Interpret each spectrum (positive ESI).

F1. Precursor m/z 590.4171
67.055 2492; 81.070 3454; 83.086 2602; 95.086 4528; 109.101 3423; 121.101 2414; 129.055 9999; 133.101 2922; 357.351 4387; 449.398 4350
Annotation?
Tentative composition C31H61NO7P+. Likely class: Glycerophospholipids. It comes off at 12.6 min.
Peak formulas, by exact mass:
m/z 357.351 C26H45+
m/z 133.101 C10H13+
m/z 129.055 C6H9O3+
m/z 121.101 C9H13+
m/z 109.101 C8H13+
m/z 95.086 C7H11+
m/z 83.086 C6H11+
m/z 81.070 C6H9+
m/z 67.055 C5H7+

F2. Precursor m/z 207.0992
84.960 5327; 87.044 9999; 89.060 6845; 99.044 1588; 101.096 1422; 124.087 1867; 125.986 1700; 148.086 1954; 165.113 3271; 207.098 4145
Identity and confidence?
Small ions: 124.087 C6H10N3+, 101.096 C6H13O+, 99.044 C5H7O2+, 89.060 C4H9O2+, 87.044 C4H7O2+. Commonly read as 89.060 (polyethylene glycol unit), though other structures fit. No formula scored well. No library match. It comes off at 12.1 min.

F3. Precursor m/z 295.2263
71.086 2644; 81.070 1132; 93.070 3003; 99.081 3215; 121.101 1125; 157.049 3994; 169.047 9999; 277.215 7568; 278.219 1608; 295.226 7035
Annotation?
Ion C18H31O3+, likely [M+H]+ of C18H30O3; structure open. It comes off at 13.6 min.

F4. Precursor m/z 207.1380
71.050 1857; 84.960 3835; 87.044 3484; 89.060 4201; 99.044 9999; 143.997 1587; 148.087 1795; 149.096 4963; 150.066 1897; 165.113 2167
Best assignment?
Ion C13H19O2+, likely [M+H]+ of C13H18O2; structure open. It comes off at 12.4 min.
Peak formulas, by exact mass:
m/z 149.096 C10H13O+ (C3H6O lost)
m/z 99.044 C5H7O2+ (C8H12 lost)
m/z 87.044 C4H7O2+ (C9H12 lost)
m/z 71.050 C4H7O+ (C9H12O lost)

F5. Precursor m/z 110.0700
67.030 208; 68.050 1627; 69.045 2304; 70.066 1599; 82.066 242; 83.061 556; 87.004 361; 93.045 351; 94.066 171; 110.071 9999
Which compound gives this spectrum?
Small ions: 93.045 C5H5N2+, 83.061 C4H7N2+, 82.066 C5H8N+, 69.045 C3H5N2+, 68.050 C4H6N+, 67.030 C3H3N2+. No formula scored well. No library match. It comes off at 19.1 min.

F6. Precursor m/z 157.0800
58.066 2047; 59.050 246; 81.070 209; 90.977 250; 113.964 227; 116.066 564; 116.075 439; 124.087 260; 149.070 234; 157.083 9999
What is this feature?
Small ions: 81.070 C6H9+, 58.066 C3H8N+. No formula scored well. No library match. It comes off at 21.5 min.

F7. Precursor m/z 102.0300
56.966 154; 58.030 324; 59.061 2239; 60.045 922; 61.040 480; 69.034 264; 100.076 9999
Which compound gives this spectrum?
No formula scored well. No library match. It comes off at 11.8 min.

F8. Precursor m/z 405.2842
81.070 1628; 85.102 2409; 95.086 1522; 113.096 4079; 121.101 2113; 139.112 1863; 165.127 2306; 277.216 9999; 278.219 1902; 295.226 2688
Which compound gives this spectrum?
A weak lead: MG 18:1;O3, C21H40O7, [M+H]+. It comes off at 12.8 min.
Peak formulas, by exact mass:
m/z 277.216 C18H29O2+ (C3H12O5 lost)
m/z 165.127 C11H17O+
m/z 139.112 C9H15O+
m/z 121.101 C9H13+
m/z 113.096 C7H13O+
m/z 95.086 C7H11+
m/z 85.102 C6H13+
m/z 81.070 C6H9+

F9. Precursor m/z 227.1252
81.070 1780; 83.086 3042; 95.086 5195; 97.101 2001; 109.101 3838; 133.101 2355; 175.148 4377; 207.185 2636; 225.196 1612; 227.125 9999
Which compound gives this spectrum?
Tentative composition C10H20NaO4+. It comes off at 14.0 min.
Peak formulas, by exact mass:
m/z 227.125 precursor
m/z 133.101 C10H13+ (H7NaO4 lost)
m/z 109.101 C8H13+ (C2H7NaO4 lost)
m/z 97.101 C7H13+ (C3H7NaO4 lost)
m/z 95.086 C7H11+ (C3H9NaO4 lost)
m/z 83.086 C6H11+ (C4H9NaO4 lost)
m/z 81.070 C6H9+ (C4H11NaO4 lost)

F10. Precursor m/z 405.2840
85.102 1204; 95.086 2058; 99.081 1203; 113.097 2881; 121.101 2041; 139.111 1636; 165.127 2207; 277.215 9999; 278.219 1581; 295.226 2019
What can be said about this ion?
Ion C21H41O7+, likely [M+H]+ of C21H40O7; structure open. Likely class: Fatty Acyls. It comes off at 13.8 min.
Peak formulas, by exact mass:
m/z 165.127 C11H17O+
m/z 139.111 C9H15O+
m/z 121.101 C9H13+
m/z 113.097 C7H13O+
m/z 99.081 C6H11O+
m/z 95.086 C7H11+
m/z 85.102 C6H13+

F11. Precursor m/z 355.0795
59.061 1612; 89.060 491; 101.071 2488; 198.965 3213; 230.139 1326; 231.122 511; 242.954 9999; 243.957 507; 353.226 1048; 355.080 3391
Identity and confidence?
Small ions: 101.071 C4H9N2O+, 59.061 C2H7N2+. No formula scored well. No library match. It comes off at 13.2 min.

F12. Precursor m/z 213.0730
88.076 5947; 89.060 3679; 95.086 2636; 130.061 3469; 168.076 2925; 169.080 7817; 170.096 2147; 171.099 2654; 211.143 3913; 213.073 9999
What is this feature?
Small ions: 168.076 C7H10N3O2+, 89.060 C4H9O2+. Commonly read as 89.060 (polyethylene glycol unit), though other structures fit. No formula scored well. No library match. It comes off at 14.0 min.

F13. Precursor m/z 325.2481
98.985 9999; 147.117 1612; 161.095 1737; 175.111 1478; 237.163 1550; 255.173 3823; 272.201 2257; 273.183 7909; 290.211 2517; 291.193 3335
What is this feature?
Tentative composition C18H33N2O3+. This spectrum alone may not be enough to confirm it. Some main peaks are unassigned, so the spectrum may be mixed. It comes off at 12.1 min.

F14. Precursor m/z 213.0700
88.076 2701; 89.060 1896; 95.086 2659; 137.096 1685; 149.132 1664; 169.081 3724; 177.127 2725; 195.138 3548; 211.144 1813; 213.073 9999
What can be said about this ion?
Losses from the precursor: CO2 to 169.081. Small ions: 95.086 C7H11+, 88.076 C4H10NO+. No formula scored well. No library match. It comes off at 13.4 min.

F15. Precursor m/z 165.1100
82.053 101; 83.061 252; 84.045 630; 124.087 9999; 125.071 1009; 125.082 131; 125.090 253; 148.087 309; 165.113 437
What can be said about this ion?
No formula scored well. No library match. It comes off at 19.9 min.

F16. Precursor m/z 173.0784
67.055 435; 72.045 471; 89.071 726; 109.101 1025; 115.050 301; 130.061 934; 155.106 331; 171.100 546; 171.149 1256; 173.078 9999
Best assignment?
Small ions: 115.050 C4H7N2O2+. No formula scored well. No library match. It comes off at 19.2 min.

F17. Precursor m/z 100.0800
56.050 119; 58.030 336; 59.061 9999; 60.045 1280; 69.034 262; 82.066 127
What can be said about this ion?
No formula scored well. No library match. It comes off at 17.7 min.

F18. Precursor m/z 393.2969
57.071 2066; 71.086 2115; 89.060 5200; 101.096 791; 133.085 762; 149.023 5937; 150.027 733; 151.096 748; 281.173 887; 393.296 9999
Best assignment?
Ion C22H42NaO4+, likely [M+Na]+ of C22H42O4; structure open. It comes off at 20.6 min.
Peak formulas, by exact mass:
m/z 393.296 precursor
m/z 281.173 C14H26NaO4+ (C8H16 lost)
m/z 151.096 C6H15O4+
m/z 101.096 C6H13O+
m/z 71.086 C5H11+
m/z 57.071 C4H9+
Candidates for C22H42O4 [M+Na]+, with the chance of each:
Dioctyl adipate, CCCCCCCCOC(=O)CCCCC(=O)OCCCCCCCC 17%
bis(6-methylheptyl) hexanedioate, CC(C)CCCCCOC(=O)CCCCC(=O)OCCCCCC(C)C 4%
1-O-butyl 10-O-octyl decanedioate, CCCCCCCCOC(=O)CCCCCCCCC(=O)OCCCC 3%
Di(2-ethylhexyl) adipate, CCCCC(CC)COC(=O)CCCCC(=O)OCC(CC)CCCC 3%
none of these 73%

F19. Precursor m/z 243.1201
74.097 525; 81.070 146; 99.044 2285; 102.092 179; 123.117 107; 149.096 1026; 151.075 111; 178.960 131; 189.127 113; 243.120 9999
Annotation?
Small ions: 102.092 C5H12NO+, 81.070 C6H9+. No formula scored well. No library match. It comes off at 11.9 min.

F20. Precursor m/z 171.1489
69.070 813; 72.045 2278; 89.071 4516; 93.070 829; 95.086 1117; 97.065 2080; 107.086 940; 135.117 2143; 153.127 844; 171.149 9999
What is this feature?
Ion C9H19N2O+, likely [M+H]+ of C9H18N2O; structure open. This scan alone may not settle the call. It comes off at 12.1 min.
Peak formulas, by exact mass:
m/z 171.149 precursor
m/z 107.086 C8H11+ (CH8N2O lost)
m/z 97.065 C6H9O+ (C3H10N2 lost)
m/z 95.086 C7H11+ (C2H8N2O lost)
m/z 93.070 C7H9+ (C2H10N2O lost)
m/z 89.071 C3H9N2O+ (C6H10 lost)
m/z 72.045 C3H6NO+ (C6H13N lost)
m/z 69.070 C5H9+ (C4H10N2O lost)
Candidates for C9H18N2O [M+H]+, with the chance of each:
3-Cyclohexyl-1,1-dimethylurea, CN(C)C(=O)NC1CCCCC1 46%
none of these 54%

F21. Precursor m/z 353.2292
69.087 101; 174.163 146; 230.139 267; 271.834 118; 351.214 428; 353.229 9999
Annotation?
The ion is C18H34NaO5+. Another ion of the same compound would help confirm this. It comes off at 14.3 min.

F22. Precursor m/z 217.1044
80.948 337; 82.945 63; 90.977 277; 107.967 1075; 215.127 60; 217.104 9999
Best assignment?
Likely inorganic or metal-containing ion. It comes off at 21.1 min.

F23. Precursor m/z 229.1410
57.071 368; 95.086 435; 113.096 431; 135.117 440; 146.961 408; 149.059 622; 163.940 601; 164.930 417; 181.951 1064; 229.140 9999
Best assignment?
Tentative composition C10H22NaO4+. Another ion of the same compound would help confirm this. It comes off at 11.9 min.

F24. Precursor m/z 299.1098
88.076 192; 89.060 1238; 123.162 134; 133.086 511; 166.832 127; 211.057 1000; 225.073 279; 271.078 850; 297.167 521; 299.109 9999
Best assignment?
Tentative composition C12H20NaO7+. This scan alone may not settle the call. It comes off at 13.3 min.

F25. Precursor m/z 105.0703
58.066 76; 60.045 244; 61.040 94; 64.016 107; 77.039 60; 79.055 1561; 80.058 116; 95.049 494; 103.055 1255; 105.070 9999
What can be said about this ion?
The ion is C8H9+. It comes off at 11.9 min.

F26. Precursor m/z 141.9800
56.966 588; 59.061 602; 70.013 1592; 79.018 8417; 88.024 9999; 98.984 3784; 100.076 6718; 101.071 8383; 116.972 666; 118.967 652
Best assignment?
No formula scored well. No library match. It comes off at 21.8 min.

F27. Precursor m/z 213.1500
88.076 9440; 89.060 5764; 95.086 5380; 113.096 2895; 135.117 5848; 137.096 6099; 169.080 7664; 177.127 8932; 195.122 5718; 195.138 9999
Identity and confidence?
Small ions: 135.117 C10H15+, 113.096 C7H13O+, 95.086 C7H11+, 89.060 C4H9O2+. Commonly read as 89.060 (polyethylene glycol unit), though other structures fit. No formula scored well. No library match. It comes off at 13.4 min.

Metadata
Instrument: Q Exactive
Preparation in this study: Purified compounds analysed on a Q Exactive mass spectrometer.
Material: cyclotheonamide
Method: Q Exactive
Run type: standard
Dataset: Theonella swinhoei standards
